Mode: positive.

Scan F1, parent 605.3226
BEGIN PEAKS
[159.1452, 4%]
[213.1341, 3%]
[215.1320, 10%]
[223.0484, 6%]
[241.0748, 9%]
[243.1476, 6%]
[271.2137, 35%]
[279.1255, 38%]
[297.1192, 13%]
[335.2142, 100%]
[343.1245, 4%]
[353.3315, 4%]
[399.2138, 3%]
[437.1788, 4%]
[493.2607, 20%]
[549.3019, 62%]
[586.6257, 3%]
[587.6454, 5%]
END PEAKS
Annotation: The ion is C33H51O6P2+. A better scan would help confirm this. Elutes at 4625 s.

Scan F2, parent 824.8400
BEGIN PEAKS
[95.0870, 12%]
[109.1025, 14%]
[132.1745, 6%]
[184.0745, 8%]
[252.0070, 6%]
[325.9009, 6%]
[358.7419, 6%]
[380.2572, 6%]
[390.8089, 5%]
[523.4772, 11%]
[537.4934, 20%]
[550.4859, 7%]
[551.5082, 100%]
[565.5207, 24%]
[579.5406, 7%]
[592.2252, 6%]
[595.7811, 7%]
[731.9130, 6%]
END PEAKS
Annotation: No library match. Formula: undetermined. Low-mass fragments fit 109.1025 C8H13+, 95.0870 C7H11+. Elutes at 4630 s.

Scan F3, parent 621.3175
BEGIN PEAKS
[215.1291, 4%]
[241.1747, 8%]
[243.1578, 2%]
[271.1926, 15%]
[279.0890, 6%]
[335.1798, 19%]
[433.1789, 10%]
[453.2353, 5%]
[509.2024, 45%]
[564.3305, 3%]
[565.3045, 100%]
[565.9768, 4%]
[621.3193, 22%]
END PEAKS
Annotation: The ion is C33H51O7P2+. A better scan would help confirm this. Some main peaks are unassigned, so the spectrum may be mixed. Elutes at 4665 s.

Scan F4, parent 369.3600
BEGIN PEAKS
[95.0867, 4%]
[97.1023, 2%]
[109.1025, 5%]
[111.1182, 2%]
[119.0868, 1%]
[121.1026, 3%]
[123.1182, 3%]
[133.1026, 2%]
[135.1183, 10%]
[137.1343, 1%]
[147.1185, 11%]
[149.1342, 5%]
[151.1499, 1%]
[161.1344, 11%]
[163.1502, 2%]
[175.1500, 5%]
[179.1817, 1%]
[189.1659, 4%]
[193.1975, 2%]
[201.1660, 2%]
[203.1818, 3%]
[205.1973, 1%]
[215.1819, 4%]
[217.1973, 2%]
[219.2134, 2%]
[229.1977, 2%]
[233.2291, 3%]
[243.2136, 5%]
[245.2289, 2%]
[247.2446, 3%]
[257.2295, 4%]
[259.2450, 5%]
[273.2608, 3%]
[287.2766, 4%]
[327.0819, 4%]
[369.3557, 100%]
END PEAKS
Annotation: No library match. Formula: undetermined. Low-mass fragments fit 163.1502 C12H19+, 161.1344 C12H17+, 151.1499 C11H19+, 149.1342 C11H17+, 147.1185 C11H15+, 137.1343 C10H17+, 135.1183 C10H15+, 133.1026 C10H13+, 123.1182 C9H15+, 121.1026 C9H13+, 119.0868 C9H11+, 111.1182 C8H15+, 109.1025 C8H13+, 97.1023 C7H13+, 95.0867 C7H11+. Elutes at 4683 s.

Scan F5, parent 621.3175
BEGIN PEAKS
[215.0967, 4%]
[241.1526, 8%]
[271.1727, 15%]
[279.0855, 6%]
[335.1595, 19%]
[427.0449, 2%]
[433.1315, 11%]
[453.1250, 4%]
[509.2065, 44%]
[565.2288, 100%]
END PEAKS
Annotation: The ion is C33H51O7P2+. A better scan would help confirm this. Some main peaks are unassigned, so the spectrum may be mixed. Elutes at 4730 s.

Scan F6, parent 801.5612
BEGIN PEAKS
[184.0750, 18%] "C9H12O4+•"
[219.1765, 100%] "C15H23O+ (piece *Cc1cc(C(C)(C)C)c(O)c(C(C)(C)C)c1)"
[227.1485, 5%]
[238.7469, 5%]
[270.3320, 4%]
[276.7391, 6%]
[447.3398, 6%]
[512.2206, 5%]
[548.4244, 5%]
[555.9993, 6%]
[567.9354, 6%]
[605.0640, 4%]
[700.9154, 5%]
[760.6002, 5%]
END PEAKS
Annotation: Likely Irganox 3114, CC(C)(C)c1cc(Cn2c(=O)n(Cc3cc(C(C)(C)C)c(O)c(C(C)(C)C)c3)c(=O)n(Cc3cc(C(C)(C)C)c(O)c(C(C)(C)C)c3)c2=O)cc(C(C)(C)C)c1O (C48H69N3O6, [M+NH4]+). A better scan would help confirm this. Estimated probability 0.71. Elutes at 4731 s.
Chance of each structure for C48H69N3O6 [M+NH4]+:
71% Irganox 3114, CC(C)(C)c1cc(Cn2c(=O)n(Cc3cc(C(C)(C)C)c(O)c(C(C)(C)C)c3)c(=O)n(Cc3cc(C(C)(C)C)c(O)c(C(C)(C)C)c3)c2=O)cc(C(C)(C)C)c1O
29% something else

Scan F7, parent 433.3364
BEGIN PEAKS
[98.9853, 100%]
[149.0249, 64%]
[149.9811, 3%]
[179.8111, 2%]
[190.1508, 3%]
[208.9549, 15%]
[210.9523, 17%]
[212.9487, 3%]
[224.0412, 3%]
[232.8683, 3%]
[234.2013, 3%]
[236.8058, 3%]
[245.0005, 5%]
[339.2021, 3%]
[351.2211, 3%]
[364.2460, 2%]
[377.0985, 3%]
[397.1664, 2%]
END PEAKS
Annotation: Best ion formula, uncertain: C27H45O4+. Some main peaks are unassigned, so the spectrum may be mixed. Elutes at 4786 s.

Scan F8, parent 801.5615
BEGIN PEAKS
[203.0699, 7%]
[219.0906, 100%] "C10H11N4O2+"
[504.1764, 2%]
[728.5894, 9%]
[741.5726, 2%]
[783.2292, 4%]
[783.8842, 11%]
[784.5249, 19%]
END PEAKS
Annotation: Tentatively Irganox 3114, CC(C)(C)c1cc(Cn2c(=O)n(Cc3cc(C(C)(C)C)c(O)c(C(C)(C)C)c3)c(=O)n(Cc3cc(C(C)(C)C)c(O)c(C(C)(C)C)c3)c2=O)cc(C(C)(C)C)c1O (C48H69N3O6, [M+NH4]+). A better scan would help confirm this. Estimated probability 0.58. Elutes at 4798 s.
Chance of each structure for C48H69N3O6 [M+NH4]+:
58% Irganox 3114, CC(C)(C)c1cc(Cn2c(=O)n(Cc3cc(C(C)(C)C)c(O)c(C(C)(C)C)c3)c(=O)n(Cc3cc(C(C)(C)C)c(O)c(C(C)(C)C)c3)c2=O)cc(C(C)(C)C)c1O
42% something else

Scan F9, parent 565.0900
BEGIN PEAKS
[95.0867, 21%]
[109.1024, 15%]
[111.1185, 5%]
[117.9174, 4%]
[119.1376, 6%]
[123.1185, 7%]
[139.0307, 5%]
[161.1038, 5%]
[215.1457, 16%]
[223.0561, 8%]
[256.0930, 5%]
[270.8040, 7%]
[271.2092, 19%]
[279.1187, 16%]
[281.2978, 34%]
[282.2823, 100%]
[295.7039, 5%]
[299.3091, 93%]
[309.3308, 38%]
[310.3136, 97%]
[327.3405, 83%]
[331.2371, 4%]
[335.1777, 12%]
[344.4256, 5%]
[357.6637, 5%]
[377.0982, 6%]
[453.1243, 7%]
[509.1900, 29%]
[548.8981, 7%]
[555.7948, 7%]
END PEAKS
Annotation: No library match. Formula: undetermined. Low-mass fragments fit 123.1185 C9H15+, 111.1185 C8H15+, 109.1024 C8H13+, 95.0867 C7H11+. Elutes at 4799 s.

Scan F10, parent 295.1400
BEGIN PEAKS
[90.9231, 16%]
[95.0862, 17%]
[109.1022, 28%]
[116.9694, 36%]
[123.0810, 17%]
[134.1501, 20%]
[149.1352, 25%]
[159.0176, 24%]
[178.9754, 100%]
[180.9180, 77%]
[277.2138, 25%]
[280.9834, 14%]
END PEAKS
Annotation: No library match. Formula: undetermined. Low-mass fragments fit 95.0862 C7H11+. Elutes at 4808 s.

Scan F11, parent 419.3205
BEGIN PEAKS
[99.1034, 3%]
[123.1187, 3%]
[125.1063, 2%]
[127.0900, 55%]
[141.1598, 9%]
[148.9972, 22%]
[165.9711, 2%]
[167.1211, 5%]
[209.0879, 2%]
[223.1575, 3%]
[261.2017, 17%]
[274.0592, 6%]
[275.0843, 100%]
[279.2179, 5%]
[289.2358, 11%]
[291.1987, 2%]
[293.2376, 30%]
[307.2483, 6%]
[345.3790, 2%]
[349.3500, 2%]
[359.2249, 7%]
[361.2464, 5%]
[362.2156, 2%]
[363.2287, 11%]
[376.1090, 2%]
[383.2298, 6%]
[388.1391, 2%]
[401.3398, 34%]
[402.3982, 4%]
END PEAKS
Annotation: Best ion formula, uncertain: C26H43O4+. A better scan would help confirm this. Some main peaks are unassigned, so the spectrum may be mixed. Elutes at 4857 s.

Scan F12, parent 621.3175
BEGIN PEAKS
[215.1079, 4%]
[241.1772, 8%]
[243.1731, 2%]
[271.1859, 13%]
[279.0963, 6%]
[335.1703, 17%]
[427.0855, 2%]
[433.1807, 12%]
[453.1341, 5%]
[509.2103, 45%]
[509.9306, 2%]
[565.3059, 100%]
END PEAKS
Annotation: The ion is C33H51O7P2+. A better scan would help confirm this. Some main peaks are unassigned, so the spectrum may be mixed. Elutes at 4862 s.

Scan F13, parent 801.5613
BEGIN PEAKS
[203.1463, 5%] "C14H19O+"
[219.1105, 100%] "C7H15N4O4+"
[219.8431, 2%]
[504.0556, 2%]
[560.3358, 4%]
[728.5864, 7%]
[783.1704, 5%]
[784.0297, 10%]
[784.7626, 23%]
END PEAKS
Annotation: Tentatively Irganox 3114, CC(C)(C)c1cc(Cn2c(=O)n(Cc3cc(C(C)(C)C)c(O)c(C(C)(C)C)c3)c(=O)n(Cc3cc(C(C)(C)C)c(O)c(C(C)(C)C)c3)c2=O)cc(C(C)(C)C)c1O (C48H69N3O6, [M+NH4]+). A better scan would help confirm this. Estimated probability 0.57. Elutes at 4864 s.
Chance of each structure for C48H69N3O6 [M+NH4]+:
57% Irganox 3114, CC(C)(C)c1cc(Cn2c(=O)n(Cc3cc(C(C)(C)C)c(O)c(C(C)(C)C)c3)c(=O)n(Cc3cc(C(C)(C)C)c(O)c(C(C)(C)C)c3)c2=O)cc(C(C)(C)C)c1O
43% something else

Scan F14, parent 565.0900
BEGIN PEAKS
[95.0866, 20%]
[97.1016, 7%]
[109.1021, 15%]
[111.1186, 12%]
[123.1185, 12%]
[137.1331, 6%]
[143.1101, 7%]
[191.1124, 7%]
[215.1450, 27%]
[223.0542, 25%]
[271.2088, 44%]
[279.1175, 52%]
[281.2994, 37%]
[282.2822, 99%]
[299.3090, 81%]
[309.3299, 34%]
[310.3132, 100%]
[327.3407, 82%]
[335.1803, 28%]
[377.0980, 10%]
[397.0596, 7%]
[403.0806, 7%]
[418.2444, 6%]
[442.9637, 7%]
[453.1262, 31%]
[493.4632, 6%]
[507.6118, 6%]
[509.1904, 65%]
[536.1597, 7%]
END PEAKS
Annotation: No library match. Formula: undetermined. Low-mass fragments fit 123.1185 C9H15+, 111.1186 C8H15+, 109.1021 C8H13+, 97.1016 C7H13+, 95.0866 C7H11+. Elutes at 4865 s.

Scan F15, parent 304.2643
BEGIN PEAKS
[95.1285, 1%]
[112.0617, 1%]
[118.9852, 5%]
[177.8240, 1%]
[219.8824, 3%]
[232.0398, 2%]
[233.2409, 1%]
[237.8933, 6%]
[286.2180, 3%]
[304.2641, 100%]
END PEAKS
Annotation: The ion is C18H35NNaO+. This ion alone may not settle the call. Elutes at 4880 s.

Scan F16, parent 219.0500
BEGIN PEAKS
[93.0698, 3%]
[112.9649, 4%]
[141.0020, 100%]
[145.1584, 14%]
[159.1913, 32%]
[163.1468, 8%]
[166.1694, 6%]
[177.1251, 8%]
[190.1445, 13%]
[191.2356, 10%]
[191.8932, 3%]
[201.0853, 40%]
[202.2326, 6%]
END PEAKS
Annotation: Best ion formula, uncertain: C12H11O2S+. A better scan would help confirm this. Some main peaks are unassigned, so the spectrum may be mixed. Elutes at 4907 s.

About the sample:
Species: Mus musculus
Acquired on: LTQ Orbitrap Velos
Preparation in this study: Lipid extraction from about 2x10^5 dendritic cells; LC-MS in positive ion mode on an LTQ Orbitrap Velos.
Material: dendritic cells
Time: 24 h
Treatment: mock inoculum
Method: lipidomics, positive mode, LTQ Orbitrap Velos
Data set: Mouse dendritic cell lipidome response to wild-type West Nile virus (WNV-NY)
